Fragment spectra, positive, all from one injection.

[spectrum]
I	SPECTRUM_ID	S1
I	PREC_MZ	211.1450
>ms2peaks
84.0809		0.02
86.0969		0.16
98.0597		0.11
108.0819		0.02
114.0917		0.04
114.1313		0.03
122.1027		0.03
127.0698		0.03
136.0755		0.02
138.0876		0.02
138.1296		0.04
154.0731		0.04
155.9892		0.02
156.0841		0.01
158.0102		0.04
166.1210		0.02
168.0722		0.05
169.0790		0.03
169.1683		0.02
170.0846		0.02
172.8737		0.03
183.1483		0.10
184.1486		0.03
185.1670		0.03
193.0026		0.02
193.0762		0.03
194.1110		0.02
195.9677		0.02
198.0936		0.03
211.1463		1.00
By mass alone: 114.0917 C6H12NO+, 108.0819 C7H10N+, 86.0969 C5H12N+, 84.0809 C5H10N+. Tentative formulas, best first: C11H19N2O2+ (score 0.27, explains 39%). Retention time: 289 s.

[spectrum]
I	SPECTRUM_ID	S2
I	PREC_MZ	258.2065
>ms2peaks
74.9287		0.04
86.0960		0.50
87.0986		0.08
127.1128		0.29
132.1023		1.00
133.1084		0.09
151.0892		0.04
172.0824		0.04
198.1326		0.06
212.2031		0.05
Ion C14H28NO3+, likely [M+H]+ of C14H27NO3; structure open. Likely class: Carboxylic acids and derivatives. A better scan would help confirm this. Retention time: 232 s.
Structure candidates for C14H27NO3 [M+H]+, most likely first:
  3-methyl-2-(octanoylamino)pentanoic acid, CCCCCCCC(=O)NC(C(=O)O)C(C)CC (in silico) (0.08)
  Leu-C8:0, CCCCCCCC(=O)NC(CC(C)C)C(=O)O (0.04)
  other (0.88)
Peaks:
  132.1023 C6H14NO2+ loss of C8H14O
  127.1128 C8H15O+ loss of C6H13NO2
  86.0960 C5H12N+ loss of C9H16O3

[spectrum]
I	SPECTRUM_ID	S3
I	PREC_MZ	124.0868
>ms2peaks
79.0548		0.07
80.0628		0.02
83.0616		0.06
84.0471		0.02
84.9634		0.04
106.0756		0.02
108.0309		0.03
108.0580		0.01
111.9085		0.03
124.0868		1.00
The ion is C6H10N3+. Retention time: 251 s.

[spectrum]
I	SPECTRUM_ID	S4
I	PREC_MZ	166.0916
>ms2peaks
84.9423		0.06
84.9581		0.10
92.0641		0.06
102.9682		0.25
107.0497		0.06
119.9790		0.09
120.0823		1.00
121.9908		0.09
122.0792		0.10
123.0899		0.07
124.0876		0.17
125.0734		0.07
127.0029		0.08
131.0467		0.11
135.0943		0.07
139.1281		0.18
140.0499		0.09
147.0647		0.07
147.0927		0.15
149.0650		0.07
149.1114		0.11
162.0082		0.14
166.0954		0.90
Not annotated. Retention time: 262 s.

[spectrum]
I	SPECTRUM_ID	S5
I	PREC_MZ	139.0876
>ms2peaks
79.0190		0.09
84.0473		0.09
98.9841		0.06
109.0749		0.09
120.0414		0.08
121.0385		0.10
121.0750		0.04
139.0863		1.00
Ion formula probably C7H11N2O+. A better scan would help confirm this. Retention time: 259 s.

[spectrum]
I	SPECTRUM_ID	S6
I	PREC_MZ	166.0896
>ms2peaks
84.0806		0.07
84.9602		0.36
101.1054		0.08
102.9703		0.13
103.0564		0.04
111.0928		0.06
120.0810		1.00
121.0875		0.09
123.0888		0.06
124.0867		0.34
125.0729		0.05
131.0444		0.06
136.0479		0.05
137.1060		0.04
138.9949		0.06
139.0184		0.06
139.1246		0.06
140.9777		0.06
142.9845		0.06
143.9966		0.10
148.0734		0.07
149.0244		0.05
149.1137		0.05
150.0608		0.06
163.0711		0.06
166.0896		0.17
No confident match or formula. Retention time: 261 s.

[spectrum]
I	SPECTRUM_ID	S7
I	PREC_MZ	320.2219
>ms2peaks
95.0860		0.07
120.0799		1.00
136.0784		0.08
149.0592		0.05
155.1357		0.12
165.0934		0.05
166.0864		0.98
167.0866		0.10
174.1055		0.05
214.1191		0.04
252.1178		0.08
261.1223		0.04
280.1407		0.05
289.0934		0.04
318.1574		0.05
[M+H]+ of C19H29NO3; a weak lead is Phe-C10:0, CCCCCCCCCC(=O)NC(Cc1ccccc1)C(=O)O or something close to it. A better scan would help confirm this. Retention time: 279 s.
Structure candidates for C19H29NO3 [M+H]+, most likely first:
  Phe-C10:0, CCCCCCCCCC(=O)NC(Cc1ccccc1)C(=O)O (0.29)
  other (0.71)
Peaks:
  167.0866 C13H11+ loss of C6H19NO3
  166.0864 C9H12NO2+ loss of C10H18O
  149.0592 C9H9O2+ loss of C10H21NO
  120.0799 C8H10N+
  95.0860 C7H11+

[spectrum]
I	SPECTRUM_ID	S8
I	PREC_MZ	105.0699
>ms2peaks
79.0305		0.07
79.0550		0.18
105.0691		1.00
Ion C8H9+, likely [M+H-H2O]+ of C8H10O; structure open. A better scan would help confirm this. Retention time: 240 s.
Structure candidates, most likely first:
  1-Phenylethanol, CC(O)c1ccccc1 as [M+H-H2O]+ (0.31)
  4-Methylbenzyl alcohol, Cc1ccc(CO)cc1 as [M+H-H2O]+ (0.05)
  1-ethenylcyclohexa-2,4-dien-1-ol, C=CC1(O)C=CC=CC1 as [M+H-H2O]+ (0.04)
  Styrene, C=Cc1ccccc1 as [M+H]+ (0.03)
  4-methyl-6-methylidenecyclohexa-2,4-dien-1-ol, C=C1C=C(C)C=CC1O as [M+H-H2O]+ (0.03)
  other (0.54)
Peaks:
  105.0691 precursor
  79.0550 C6H7+ loss of C2H2

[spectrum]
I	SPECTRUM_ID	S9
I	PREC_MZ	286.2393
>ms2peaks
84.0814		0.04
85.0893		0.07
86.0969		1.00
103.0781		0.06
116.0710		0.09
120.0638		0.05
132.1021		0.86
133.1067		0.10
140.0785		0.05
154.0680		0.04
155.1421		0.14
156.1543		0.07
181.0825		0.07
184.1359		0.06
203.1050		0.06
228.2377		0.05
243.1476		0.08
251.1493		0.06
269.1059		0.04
[M+H]+ of C16H31NO3; a weak lead is Leu-C10:0, CCCCCCCCCC(=O)NC(CC(C)C)C(=O)O or something close to it. Likely class: Carboxylic acids and derivatives. Retention time: 275 s.
Structure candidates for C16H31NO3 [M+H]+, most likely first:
  Leu-C10:0, CCCCCCCCCC(=O)NC(CC(C)C)C(=O)O (0.46)
  other (0.54)
Peaks:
  155.1421 C10H19O+ loss of C6H13NO2
  132.1021 C6H14NO2+ loss of C10H18O
  116.0710 C5H10NO2+ loss of C11H22O
  86.0969 C5H12N+
  84.0814 C5H10N+

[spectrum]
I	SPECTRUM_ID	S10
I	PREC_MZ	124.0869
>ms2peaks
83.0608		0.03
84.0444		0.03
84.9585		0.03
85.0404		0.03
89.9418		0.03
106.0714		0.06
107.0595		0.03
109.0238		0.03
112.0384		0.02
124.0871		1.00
Ion formula probably C6H10N3+. Retention time: 300 s.

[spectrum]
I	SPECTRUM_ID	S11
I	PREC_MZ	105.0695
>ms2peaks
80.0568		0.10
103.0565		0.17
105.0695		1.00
The ion is C8H9+. A better scan would help confirm this. Retention time: 304 s.

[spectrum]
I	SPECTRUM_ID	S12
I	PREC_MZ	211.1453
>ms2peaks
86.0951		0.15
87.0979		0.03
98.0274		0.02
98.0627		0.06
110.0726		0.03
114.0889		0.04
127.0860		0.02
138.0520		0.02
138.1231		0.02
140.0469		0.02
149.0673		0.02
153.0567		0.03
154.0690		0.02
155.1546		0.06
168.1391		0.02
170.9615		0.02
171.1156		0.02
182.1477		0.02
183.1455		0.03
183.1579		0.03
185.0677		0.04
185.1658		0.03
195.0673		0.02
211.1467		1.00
Losses from the precursor: HNCO to 168.1391. By mass alone: 168.1391 C10H18NO+, 155.1546 C9H19N2+. Retention time: 322 s.

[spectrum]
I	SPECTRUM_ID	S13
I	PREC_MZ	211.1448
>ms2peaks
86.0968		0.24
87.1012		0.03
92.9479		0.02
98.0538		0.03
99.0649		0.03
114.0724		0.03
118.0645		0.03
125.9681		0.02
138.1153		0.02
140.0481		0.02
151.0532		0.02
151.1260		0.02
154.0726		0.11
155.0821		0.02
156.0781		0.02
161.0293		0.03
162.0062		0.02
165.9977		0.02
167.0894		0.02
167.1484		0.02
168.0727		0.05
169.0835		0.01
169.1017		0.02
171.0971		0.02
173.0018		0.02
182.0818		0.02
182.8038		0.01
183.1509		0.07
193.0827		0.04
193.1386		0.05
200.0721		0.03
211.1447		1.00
Ion C11H19N2O2+, likely [M+H]+ of C11H18N2O2; structure open. Retention time: 256 s.

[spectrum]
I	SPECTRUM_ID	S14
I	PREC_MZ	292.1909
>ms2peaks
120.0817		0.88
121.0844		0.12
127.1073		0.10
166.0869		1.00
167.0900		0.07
Tentatively Phe-C8:0, CCCCCCCC(=O)NC(Cc1ccccc1)C(=O)O (C17H25NO3, [M+H]+). Likely class: Carboxylic acids and derivatives. Retention time: 235 s.
Structure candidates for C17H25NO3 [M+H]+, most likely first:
  Phe-C8:0, CCCCCCCC(=O)NC(Cc1ccccc1)C(=O)O (0.69)
  other (0.31)
Peaks:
  166.0869 C9H12NO2+ loss of C8H14O
  120.0817 C8H10N+ loss of C9H16O3

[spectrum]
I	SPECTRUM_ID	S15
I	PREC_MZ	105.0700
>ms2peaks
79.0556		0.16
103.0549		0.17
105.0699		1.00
The ion is C8H9+. Retention time: 272 s.

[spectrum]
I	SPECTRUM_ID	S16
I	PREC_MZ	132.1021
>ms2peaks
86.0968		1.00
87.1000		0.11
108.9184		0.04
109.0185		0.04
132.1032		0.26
[M+H]+ of C6H13NO2; a weak lead is Leucine, CC(C)CC(N)C(=O)O or something close to it. Likely class: Carboxylic acids and derivatives. A better scan would help confirm this. Retention time: 311 s.
Structure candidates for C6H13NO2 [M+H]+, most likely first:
  Leucine, CC(C)CC(N)C(=O)O (0.59)
  Isoleucine, CCC(C)C(N)C(=O)O (0.05)
  other (0.36)
Peaks:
  132.1032 precursor
  86.0968 C5H12N+ loss of CH2O2

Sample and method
MS platform: maXis 4G
Method: direct injection, maXis 4G
Run type: blank
Study: AMG Bloom Attack untreated supernatant
